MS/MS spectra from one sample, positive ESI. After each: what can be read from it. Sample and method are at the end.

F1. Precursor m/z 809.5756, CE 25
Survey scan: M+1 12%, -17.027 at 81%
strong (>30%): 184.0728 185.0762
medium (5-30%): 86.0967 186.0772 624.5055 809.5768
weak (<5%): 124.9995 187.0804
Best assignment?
Best ion formula, uncertain: C45H82N2O8P+. Retention time: 472 s.

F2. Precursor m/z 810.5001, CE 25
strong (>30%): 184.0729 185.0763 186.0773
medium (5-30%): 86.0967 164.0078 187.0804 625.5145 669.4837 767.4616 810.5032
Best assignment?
Best ion formula, uncertain: C45H74NNaO8P+. Likely class: Glycerophospholipids. Estimated probability 0.67. The spectrum may be mixed. Retention time: 470 s.

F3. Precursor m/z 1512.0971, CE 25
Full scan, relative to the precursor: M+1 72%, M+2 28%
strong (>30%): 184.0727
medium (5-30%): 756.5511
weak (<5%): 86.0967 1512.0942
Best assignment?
Tentatively PE-NMe(16:0/20:3(8Z,11Z,14Z)), CCCCCC=CCC=CCC=CCCCCCCC(=O)OC(COC(=O)CCCCCCCCCCCCCCC)COP(=O)(O)OCCNC or a related isomer (C42H78NO8P, [2M+H]+). Another ion of the same compound would help confirm this. Estimated probability 0.52. Retention time: 475 s.

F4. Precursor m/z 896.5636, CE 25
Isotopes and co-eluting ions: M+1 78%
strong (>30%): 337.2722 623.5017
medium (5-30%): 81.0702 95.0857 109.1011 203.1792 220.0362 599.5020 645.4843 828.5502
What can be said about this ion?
By mass alone: 109.1011 C8H13+, 95.0857 C7H11+, 81.0702 C6H9+. Retention time: 475 s.

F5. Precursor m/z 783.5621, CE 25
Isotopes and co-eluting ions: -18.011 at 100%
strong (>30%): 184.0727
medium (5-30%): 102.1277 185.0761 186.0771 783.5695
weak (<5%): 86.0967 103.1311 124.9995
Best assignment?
Best ion formula, uncertain: C43H80N2O8P+. Another ion of the same compound would help confirm this. Estimated probability 0.62. Retention time: 475 s.

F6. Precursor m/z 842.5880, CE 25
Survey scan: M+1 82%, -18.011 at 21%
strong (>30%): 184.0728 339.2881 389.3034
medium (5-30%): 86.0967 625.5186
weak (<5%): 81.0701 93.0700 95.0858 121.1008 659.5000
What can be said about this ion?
Fragment formulas: 184.0728 C5H15NO4P+, 86.0967 C5H12N+. Ion C46H85NO10P+, likely [M+H]+ of C46H84NO10P; structure open. Retention time: 474 s.

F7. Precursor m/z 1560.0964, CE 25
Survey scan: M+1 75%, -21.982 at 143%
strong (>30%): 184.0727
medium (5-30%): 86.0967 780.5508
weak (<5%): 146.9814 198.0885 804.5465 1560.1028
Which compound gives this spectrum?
Lipid PC 36:5 (C44H78NO8P, [2M+H]+); chains and positions are not fixed. Another ion of the same compound would help confirm this. Estimated probability 0.90. Retention time: 473 s.

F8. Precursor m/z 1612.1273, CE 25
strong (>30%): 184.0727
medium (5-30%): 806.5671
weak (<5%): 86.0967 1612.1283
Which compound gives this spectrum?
Likely the lipid PC 38:6 (C46H80NO8P, [2M+H]+). Another ion of the same compound would help confirm this. Estimated probability 0.81. Retention time: 470 s.

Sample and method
Source: Mus musculus
Mass spectrometer: Thermo Q Exactive Plus Orbitrap
Study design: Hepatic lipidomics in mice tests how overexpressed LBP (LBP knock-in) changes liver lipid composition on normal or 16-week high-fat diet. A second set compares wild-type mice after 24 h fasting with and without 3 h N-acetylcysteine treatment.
Material: liver
Treatment: 24 h fasting, no NAC
Method: positive mode, reversed phase C18
Genotype: wild type
This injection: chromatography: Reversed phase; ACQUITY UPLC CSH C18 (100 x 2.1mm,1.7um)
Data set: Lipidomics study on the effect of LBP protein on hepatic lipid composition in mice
